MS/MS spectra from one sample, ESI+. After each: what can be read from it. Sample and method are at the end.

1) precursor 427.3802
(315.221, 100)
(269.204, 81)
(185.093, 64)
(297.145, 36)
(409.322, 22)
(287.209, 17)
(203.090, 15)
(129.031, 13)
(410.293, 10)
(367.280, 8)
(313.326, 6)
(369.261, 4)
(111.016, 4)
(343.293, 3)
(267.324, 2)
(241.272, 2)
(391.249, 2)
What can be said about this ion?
The ion is C26H51O4+. This scan alone may not settle the call. Much of the strong signal is not assigned to this ion. RT = 47.4 min

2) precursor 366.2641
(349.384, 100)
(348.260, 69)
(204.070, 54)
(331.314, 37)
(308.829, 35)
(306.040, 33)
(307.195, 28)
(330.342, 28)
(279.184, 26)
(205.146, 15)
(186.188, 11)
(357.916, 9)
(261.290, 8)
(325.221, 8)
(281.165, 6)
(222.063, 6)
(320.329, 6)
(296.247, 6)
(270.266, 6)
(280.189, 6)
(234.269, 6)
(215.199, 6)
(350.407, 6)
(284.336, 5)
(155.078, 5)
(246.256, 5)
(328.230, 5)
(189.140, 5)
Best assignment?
Tentative composition C21H36NO4+. Much of the strong signal is not assigned to this ion. RT = 48.6 min

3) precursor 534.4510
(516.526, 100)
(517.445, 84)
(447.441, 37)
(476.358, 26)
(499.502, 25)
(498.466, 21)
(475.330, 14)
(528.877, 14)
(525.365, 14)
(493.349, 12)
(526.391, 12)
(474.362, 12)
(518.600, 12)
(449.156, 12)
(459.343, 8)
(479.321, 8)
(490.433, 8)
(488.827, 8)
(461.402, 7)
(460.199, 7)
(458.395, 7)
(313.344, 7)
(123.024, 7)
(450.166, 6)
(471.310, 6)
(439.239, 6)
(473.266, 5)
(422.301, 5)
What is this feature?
Tentative composition C33H60NO4+. RT = 48.6 min

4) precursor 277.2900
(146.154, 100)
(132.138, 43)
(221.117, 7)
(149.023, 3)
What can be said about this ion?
No confident formula. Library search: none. RT = 47.8 min

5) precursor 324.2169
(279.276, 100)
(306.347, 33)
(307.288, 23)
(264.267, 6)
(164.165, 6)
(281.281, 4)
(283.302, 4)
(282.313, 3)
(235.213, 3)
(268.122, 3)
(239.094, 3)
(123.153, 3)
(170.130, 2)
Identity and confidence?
Tentative composition C18H30NO4+. This scan alone may not settle the call. RT = 47.1 min

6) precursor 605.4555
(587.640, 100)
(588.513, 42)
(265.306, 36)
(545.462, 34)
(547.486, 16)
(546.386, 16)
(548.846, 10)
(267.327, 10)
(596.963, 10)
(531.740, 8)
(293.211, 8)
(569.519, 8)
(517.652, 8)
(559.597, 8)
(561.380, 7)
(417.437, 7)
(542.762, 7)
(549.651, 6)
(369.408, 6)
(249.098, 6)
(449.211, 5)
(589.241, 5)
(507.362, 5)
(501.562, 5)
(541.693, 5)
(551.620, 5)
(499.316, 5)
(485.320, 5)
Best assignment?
Tentative composition C40H61O4+. This scan alone may not settle the call. RT = 48.8 min

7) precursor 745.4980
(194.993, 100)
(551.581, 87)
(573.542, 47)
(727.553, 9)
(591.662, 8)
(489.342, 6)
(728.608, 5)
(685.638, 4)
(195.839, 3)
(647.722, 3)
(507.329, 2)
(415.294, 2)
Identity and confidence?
Tentative composition C38H75NaO10P+. RT = 48.4 min.
Fragment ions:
m/z 573.542 C35H73O5+

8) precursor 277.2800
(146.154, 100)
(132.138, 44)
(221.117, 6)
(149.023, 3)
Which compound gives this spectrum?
No confident formula. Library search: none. RT = 48.9 min

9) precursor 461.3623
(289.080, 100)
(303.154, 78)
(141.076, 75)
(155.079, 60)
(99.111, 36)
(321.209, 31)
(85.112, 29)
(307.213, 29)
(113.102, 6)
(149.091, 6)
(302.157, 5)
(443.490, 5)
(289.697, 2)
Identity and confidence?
Low-mass fragments fit 149.091 C5H13N2O3+, 141.076 C5H9N4O+. No confident formula. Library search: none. RT = 48.2 min

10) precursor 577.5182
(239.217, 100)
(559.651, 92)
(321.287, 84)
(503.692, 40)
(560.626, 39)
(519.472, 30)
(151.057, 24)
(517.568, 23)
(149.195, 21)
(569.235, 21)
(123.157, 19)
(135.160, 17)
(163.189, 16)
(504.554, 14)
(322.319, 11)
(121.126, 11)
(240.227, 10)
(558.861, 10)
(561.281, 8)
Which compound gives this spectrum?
The ion is C37H69O4+. This scan alone may not settle the call. RT = 48.9 min

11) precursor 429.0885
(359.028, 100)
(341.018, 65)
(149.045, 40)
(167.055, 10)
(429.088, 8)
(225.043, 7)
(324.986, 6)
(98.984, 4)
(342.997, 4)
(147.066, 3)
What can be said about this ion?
Likely siloxane background ion. RT = 49.3 min

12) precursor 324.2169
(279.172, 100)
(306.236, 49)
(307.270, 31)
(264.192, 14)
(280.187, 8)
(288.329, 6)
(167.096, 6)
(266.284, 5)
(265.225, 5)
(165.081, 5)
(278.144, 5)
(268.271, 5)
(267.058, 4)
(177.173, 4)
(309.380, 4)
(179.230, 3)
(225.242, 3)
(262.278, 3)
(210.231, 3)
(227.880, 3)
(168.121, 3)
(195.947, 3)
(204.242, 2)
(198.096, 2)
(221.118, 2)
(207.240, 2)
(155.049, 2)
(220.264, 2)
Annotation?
Tentative composition C18H30NO4+. This scan alone may not settle the call. RT = 48.2 min

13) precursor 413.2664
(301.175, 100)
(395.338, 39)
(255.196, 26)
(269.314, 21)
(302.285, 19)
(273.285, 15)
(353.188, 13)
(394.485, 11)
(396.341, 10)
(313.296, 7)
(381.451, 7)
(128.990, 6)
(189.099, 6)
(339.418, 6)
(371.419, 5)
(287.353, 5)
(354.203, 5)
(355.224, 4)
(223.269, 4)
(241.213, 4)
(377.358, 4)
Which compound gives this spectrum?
Tentative composition C24H38NaO4+. This ion alone may not settle the call. RT = 49.0 min

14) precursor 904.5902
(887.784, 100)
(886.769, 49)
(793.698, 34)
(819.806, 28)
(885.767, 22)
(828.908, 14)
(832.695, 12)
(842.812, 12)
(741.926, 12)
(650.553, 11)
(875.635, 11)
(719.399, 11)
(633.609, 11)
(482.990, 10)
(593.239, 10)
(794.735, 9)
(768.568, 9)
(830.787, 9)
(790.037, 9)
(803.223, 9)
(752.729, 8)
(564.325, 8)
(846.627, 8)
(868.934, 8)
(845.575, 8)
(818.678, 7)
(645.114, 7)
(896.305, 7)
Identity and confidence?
Tentative composition C47H87NO13P+. Much of the strong signal is not assigned to this ion. RT = 49.1 min

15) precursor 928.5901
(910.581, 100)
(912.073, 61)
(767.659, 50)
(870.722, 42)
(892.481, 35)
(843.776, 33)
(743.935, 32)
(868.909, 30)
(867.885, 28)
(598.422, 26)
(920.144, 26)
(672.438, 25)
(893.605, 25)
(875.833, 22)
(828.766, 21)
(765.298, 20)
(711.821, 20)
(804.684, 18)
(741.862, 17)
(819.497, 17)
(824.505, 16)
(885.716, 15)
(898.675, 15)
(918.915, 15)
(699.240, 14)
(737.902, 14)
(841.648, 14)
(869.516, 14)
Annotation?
Tentative composition C49H87NO13P+. Much of the strong signal is not assigned to this ion. RT = 48.5 min

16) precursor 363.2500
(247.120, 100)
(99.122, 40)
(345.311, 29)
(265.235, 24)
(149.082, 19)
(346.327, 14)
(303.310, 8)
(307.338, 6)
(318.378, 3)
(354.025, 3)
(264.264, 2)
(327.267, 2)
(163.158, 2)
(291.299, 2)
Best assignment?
The ion is C22H35O4+. This scan alone may not settle the call. Much of the strong signal is not assigned to this ion. RT = 47.2 min

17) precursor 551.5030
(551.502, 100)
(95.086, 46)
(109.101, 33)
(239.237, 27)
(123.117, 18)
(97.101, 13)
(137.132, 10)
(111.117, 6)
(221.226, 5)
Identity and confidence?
The ion is C35H67O4+. Class: Glycerolipids. RT = 48.4 min.
Fragment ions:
m/z 551.502 precursor
m/z 239.237 C16H31O+
m/z 221.226 C16H29+
m/z 137.132 C10H17+
m/z 123.117 C9H15+
m/z 111.117 C8H15+
m/z 109.101 C8H13+
m/z 97.101 C7H13+
m/z 95.086 C7H11+

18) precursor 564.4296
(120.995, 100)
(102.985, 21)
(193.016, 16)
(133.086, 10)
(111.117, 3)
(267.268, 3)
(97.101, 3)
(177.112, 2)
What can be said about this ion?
Likely formula C30H58O6S ([M+NH4]+, ion C30H62NO6S+). RT = 48.7 min.
Fragment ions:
m/z 193.016 C6H9O5S+
m/z 120.995 C3H5O3S+
m/z 102.985 C3H3O2S+
Ranked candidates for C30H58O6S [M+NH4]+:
Propanoic acid, 3,3'-sulfonylbis-, didodecyl ester, CCCCCCCCCCCCOC(=O)CCS(=O)(=O)CCC(=O)OCCCCCCCCCCCC, p=0.46
something else, p=0.54

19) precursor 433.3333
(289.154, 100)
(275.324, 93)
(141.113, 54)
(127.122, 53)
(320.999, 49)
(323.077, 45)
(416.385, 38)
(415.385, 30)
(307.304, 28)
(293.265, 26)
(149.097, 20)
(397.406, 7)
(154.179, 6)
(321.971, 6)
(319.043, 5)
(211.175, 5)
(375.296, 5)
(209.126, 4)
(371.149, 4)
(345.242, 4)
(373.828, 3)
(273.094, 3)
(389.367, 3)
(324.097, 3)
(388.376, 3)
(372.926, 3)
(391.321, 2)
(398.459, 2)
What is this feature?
Low-mass fragments fit 141.113 C6H13N4+, 127.122 C7H15N2+. No confident formula. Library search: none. RT = 47.3 min

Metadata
Source: Mus musculus; MERS coronavirus
Acquired on: LTQ Orbitrap Velos
This injection: material: lung; method: lipidomics LC-MS/MS positive mode, LTQ Orbitrap Velos, HSS T3; dose: 5x10^4 pfu; treatment: icMERS-CoV MA1 infection, 5x10^4 pfu; time: day 7; strain: C57BL/6J-hDPP4
Data set: Mouse lung lipidome response to an icMERS coronavirus MM001
MassIVE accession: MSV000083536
